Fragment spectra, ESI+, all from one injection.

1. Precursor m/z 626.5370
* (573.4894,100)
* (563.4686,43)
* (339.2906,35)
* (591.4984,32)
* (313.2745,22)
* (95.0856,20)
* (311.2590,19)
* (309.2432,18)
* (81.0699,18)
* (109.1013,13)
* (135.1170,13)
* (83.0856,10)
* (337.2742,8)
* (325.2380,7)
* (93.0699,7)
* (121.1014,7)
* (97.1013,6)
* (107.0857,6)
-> C37H72NO6+; most likely C37H68O6 as [M+NH4]+. No structure assigned. Retention 320 s. Collision energy 35.
Peaks:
  81.0699 C6H9+
  83.0856 C6H11+
  93.0699 C7H9+
  95.0856 C7H11+
  97.1013 C7H13+
  107.0857 C8H11+
  109.1013 C8H13+
  309.2432 C19H33O3+
  311.2590 C19H35O3+
  313.2745 C19H37O3+
  325.2380 C19H33O4+
  337.2742 C21H37O3+
  339.2906 C21H39O3+
  563.4686 C35H63O5+ (C2H9NO lost)
  573.4894 C37H65O4+ (2 H2O + NH3 lost)
  591.4984 C37H67O5+ (H2O + NH3 lost)

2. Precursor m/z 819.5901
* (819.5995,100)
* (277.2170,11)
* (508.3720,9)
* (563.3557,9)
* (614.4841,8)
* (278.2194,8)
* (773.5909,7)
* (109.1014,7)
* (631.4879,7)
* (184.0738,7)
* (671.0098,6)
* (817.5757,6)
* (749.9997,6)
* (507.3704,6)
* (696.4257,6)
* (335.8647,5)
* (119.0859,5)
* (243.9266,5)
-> By mass alone: 119.0859 C9H11+, 109.1014 C8H13+. Formula: undetermined. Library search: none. Retention 318 s. Collision energy 35.

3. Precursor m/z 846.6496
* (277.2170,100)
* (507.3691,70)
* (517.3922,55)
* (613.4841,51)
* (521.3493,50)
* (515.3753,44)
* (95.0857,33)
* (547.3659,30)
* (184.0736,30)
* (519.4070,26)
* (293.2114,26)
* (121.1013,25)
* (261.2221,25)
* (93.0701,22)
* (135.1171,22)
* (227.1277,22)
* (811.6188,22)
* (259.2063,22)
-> By mass alone: 95.0857 C7H11+, 93.0701 C7H9+. Formula: undetermined. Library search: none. Retention 321 s. Collision energy 35.

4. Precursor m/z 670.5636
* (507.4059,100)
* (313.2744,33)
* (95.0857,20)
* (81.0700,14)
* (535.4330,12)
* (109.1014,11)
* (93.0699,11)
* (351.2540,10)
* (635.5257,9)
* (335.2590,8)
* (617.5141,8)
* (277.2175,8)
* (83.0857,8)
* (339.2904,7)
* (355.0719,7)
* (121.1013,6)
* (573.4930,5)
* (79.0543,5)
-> Best ion formula, uncertain: C39H76NO7+. Much of the strong signal is not assigned to this ion. Retention 321 s. Collision energy 35.

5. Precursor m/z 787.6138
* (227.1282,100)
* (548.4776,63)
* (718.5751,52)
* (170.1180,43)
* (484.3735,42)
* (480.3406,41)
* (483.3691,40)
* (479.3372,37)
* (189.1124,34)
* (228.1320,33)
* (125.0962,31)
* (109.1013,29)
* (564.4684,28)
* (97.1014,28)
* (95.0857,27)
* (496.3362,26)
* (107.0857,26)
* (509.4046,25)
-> By mass alone: 170.1180 C9H16NO2+, 125.0962 C8H13O+, 109.1013 C8H13+, 107.0857 C8H11+, 97.1014 C7H13+, 95.0857 C7H11+. Formula: undetermined. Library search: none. Retention 320 s. Collision energy 35.

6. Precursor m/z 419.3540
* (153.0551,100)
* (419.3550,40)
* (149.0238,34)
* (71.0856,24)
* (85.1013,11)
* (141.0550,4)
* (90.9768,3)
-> By mass alone: 153.0551 C8H9O3+, 85.1013 C6H13+, 71.0856 C5H11+. Formula: undetermined. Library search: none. The spectrum may be mixed. Retention 319 s. Collision energy 35.

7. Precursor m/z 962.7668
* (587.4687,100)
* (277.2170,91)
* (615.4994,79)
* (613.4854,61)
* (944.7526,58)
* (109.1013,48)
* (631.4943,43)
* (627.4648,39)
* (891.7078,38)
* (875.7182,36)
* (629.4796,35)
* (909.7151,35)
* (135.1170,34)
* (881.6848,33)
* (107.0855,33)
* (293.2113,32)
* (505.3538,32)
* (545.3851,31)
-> Losses from the precursor: H2O to 944.7526. By mass alone: 109.1013 C8H13+, 107.0855 C8H11+. Formula: undetermined. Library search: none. Retention 318 s. Collision energy 35.

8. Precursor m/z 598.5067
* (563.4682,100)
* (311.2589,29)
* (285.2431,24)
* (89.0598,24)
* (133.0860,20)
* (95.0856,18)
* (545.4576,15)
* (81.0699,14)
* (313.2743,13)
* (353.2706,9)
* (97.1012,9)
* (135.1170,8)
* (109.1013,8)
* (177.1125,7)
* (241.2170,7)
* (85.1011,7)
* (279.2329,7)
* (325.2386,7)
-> Best ion formula, uncertain: C35H68NO6+. Retention 313 s. Collision energy 35.
Peaks:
  81.0699 C6H9+
  85.1011 C6H13+
  95.0856 C7H11+
  97.1012 C7H13+
  109.1013 C8H13+
  241.2170 C15H29O2+
  279.2329 C18H31O2+
  285.2431 C17H33O3+
  311.2589 C19H35O3+
  313.2743 C19H37O3+
  325.2386 C19H33O4+
  545.4576 C35H61O4+ (2 H2O + NH3 lost)
  563.4682 C35H63O5+ (H2O + NH3 lost)

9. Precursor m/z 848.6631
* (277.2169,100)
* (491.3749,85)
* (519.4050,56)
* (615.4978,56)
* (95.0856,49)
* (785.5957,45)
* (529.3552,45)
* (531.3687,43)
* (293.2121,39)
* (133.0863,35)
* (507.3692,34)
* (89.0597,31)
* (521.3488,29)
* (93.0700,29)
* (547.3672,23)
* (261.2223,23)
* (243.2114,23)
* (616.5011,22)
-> By mass alone: 133.0863 C6H13O3+, 95.0856 C7H11+, 93.0700 C7H9+, 89.0597 C4H9O2+. Formula: undetermined. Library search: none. Retention 322 s. Collision energy 35.

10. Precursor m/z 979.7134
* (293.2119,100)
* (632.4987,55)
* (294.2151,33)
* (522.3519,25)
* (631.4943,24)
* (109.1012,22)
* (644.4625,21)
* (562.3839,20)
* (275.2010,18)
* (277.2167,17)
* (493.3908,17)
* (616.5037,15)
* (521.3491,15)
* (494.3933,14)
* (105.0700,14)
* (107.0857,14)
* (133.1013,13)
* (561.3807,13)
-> By mass alone: 133.1013 C10H13+, 109.1012 C8H13+, 107.0857 C8H11+, 105.0700 C8H9+. Formula: undetermined. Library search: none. Retention 315 s. Collision energy 35.

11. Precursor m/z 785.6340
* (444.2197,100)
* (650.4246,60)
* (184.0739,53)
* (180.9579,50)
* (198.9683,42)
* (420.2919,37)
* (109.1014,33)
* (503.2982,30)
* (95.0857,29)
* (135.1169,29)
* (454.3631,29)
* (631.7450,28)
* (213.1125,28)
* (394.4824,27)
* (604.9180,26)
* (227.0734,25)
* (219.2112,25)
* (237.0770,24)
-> By mass alone: 109.1014 C8H13+, 95.0857 C7H11+. Formula: undetermined. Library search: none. Retention 324 s. Collision energy 35.

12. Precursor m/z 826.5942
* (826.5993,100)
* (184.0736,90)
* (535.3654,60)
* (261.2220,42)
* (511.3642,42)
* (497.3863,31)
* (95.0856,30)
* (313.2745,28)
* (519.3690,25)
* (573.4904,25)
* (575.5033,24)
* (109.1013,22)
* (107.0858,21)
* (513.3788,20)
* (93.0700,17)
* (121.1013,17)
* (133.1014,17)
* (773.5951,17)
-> Best ion formula, uncertain: C46H85NO9P+. This scan alone may not settle the call. Retention 316 s. Collision energy 35.
Peaks:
  93.0700 C7H9+
  95.0856 C7H11+
  107.0858 C8H11+
  109.1013 C8H13+
  133.1014 C10H13+
  184.0736 C5H15NO4P+
  261.2220 C18H29O+
  313.2745 C19H37O3+
  519.3690 C31H51O6+
  573.4904 C37H65O4+
  575.5033 C37H67O4+
  826.5993 C46H85NO9P+ (precursor)

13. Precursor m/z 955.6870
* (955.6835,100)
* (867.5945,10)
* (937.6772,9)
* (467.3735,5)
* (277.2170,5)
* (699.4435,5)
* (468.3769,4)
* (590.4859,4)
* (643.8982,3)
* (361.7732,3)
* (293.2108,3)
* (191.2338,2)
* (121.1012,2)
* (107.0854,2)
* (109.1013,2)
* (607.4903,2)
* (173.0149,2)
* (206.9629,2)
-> Losses from the precursor: H2O to 937.6772. By mass alone: 109.1013 C8H13+, 107.0854 C8H11+. Formula: undetermined. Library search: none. Retention 322 s. Collision energy 35.

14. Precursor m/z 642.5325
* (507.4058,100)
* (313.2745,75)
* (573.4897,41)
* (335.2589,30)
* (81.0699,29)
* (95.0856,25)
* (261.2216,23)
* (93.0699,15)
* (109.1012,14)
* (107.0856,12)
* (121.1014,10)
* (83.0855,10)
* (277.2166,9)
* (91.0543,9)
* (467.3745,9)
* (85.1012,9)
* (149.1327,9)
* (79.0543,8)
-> Best ion formula, uncertain: C37H72NO7+. Retention 322 s. Collision energy 35.
Peaks:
  79.0543 C6H7+
  81.0699 C6H9+
  83.0855 C6H11+
  85.1012 C6H13+
  91.0543 C7H7+
  93.0699 C7H9+
  95.0856 C7H11+
  107.0856 C8H11+
  109.1012 C8H13+
  149.1327 C11H17+
  261.2216 C18H29O+
  277.2166 C18H29O2+
  313.2745 C19H37O3+
  335.2589 C21H35O3+
  467.3745 C28H51O5+

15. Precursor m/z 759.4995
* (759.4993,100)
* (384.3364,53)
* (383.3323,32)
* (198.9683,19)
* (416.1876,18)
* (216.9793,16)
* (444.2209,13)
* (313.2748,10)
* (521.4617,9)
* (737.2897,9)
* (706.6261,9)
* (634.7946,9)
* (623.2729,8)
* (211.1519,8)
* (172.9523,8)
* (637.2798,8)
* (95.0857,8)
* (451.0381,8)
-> By mass alone: 95.0857 C7H11+. Formula: undetermined. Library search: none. The spectrum may be mixed. Retention 318 s. Collision energy 35.

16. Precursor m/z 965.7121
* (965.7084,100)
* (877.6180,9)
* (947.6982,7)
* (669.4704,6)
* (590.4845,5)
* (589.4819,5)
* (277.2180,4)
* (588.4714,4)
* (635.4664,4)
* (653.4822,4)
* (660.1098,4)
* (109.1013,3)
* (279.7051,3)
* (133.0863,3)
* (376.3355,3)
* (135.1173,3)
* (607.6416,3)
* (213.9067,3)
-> Losses from the precursor: H2O to 947.6982. By mass alone: 133.0863 C6H13O3+, 109.1013 C8H13+. Formula: undetermined. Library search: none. Retention 317 s. Collision energy 35.

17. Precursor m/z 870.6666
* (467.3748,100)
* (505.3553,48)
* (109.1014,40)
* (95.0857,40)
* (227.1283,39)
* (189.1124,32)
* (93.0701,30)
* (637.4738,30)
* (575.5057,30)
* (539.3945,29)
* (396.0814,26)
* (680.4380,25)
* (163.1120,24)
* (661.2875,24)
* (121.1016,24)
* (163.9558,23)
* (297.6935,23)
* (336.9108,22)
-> By mass alone: 163.1120 C11H15O+, 109.1014 C8H13+, 95.0857 C7H11+, 93.0701 C7H9+. Formula: undetermined. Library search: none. Retention 322 s. Collision energy 35.

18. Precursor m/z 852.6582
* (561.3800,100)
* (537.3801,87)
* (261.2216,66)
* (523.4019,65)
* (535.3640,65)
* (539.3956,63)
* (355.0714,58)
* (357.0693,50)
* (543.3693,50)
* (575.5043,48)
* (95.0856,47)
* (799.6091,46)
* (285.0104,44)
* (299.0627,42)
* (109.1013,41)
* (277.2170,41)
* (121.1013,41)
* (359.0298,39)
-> Best ion formula, uncertain: C49H90NO10+. Retention 316 s. Collision energy 35.
Peaks:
  95.0856 C7H11+
  109.1013 C8H13+
  261.2216 C18H29O+
  277.2170 C18H29O2+
  299.0627 C12H13NO8+•
  523.4019 C31H55O6+
  535.3640 C31H51O7+
  537.3801 C31H53O7+
  539.3956 C31H55O7+
  575.5043 C37H67O4+
  799.6091 C49H83O8+ (2 H2O + NH3 lost)

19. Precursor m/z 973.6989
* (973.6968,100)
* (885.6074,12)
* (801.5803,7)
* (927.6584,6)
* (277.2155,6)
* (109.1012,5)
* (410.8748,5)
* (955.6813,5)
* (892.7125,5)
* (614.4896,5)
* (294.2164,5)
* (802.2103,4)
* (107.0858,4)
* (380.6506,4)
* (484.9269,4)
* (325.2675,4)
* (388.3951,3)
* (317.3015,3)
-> Losses from the precursor: C2H6O to 927.6584. By mass alone: 109.1012 C8H13+, 107.0858 C8H11+. Formula: undetermined. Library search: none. Retention 321 s. Collision energy 35.

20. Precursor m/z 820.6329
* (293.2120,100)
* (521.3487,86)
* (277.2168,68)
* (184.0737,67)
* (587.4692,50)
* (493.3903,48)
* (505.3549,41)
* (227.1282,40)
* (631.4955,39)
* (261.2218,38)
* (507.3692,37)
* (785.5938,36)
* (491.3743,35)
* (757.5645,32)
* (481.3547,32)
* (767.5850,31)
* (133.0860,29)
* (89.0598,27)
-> Losses from the precursor: H2O + NH3 to 785.5938. By mass alone: 133.0860 C6H13O3+, 89.0598 C4H9O2+. Formula: undetermined. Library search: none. Retention 312 s. Collision energy 35.

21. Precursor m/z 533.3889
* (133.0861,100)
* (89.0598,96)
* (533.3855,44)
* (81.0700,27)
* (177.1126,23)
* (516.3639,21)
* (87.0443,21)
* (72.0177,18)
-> By mass alone: 133.0861 C6H13O3+, 89.0598 C4H9O2+, 87.0443 C4H7O2+, 81.0700 C6H9+. Formula: undetermined. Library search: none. The spectrum may be mixed. Retention 320 s. Collision energy 35.

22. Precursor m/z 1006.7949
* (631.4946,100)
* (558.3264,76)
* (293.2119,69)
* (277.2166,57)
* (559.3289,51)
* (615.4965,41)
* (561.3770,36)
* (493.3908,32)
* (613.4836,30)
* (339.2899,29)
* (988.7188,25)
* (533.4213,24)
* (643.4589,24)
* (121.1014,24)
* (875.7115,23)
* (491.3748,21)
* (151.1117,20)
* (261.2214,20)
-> By mass alone: 151.1117 C10H15O+. Formula: undetermined. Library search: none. Retention 314 s. Collision energy 35.

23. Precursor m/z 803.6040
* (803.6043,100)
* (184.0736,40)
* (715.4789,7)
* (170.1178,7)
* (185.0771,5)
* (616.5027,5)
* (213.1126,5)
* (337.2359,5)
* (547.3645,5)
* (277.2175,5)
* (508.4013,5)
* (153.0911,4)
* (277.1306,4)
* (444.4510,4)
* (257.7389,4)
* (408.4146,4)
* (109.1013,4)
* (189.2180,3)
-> By mass alone: 170.1178 C9H16NO2+, 109.1013 C8H13+. Formula: undetermined. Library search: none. The spectrum may be mixed. Retention 325 s. Collision energy 35.

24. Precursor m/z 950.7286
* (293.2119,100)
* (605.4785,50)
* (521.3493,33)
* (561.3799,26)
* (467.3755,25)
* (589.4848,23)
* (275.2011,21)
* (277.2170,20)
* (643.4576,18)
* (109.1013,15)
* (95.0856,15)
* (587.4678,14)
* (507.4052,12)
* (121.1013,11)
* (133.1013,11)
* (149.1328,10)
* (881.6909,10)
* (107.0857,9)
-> By mass alone: 149.1328 C11H17+, 133.1013 C10H13+, 109.1013 C8H13+, 107.0857 C8H11+, 95.0856 C7H11+. Formula: undetermined. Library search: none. Retention 312 s. Collision energy 35.

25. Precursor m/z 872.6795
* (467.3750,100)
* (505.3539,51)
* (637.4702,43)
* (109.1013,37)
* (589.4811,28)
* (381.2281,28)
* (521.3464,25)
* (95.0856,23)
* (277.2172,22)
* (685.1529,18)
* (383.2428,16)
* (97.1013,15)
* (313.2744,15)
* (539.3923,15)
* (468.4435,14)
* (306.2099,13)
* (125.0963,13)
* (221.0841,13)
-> Best ion formula, uncertain: C56H90NO6+. Retention 311 s. Collision energy 35.
Peaks:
  95.0856 C7H11+
  97.1013 C7H13+
  109.1013 C8H13+
  125.0963 C8H13O+
  221.0841 C15H11NO+•
  277.2172 C18H29O2+
  313.2744 C19H37O3+
  381.2281 C21H33O6+
  383.2428 C21H35O6+
  467.3750 C28H51O5+
  468.4435 C29H58NO3+
  505.3539 C30H49O6+
  589.4811 C37H65O5+
  637.4702 C40H63NO5+•

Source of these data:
Organism: Homo sapiens
Acquired on: Obitrap ID-X Tribrid
Run details: decomposition stage: Fresh; material: tibial bone; time: 2-10 days (fresh, pre-placement); method: reversed-phase C18, positive ESI, lipidomics; clinical group: deceased body donor
Project: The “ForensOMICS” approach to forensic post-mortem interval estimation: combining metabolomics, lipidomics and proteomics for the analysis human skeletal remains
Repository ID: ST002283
